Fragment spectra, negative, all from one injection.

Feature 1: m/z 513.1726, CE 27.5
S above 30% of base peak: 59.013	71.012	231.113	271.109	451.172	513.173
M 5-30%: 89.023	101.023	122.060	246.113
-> No confident match or formula.

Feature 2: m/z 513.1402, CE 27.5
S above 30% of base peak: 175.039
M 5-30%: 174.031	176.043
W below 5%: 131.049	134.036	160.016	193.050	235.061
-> Ion C26H25O11-, likely [M-H]- of C26H26O11; structure open.

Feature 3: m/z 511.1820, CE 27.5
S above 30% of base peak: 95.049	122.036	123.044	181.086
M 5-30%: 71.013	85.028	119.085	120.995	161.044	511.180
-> By mass alone: 122.036 C5H4N3O-.

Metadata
Source given for the study: Carya illinoinensis
Mass spectrometer: Q Exactive
Data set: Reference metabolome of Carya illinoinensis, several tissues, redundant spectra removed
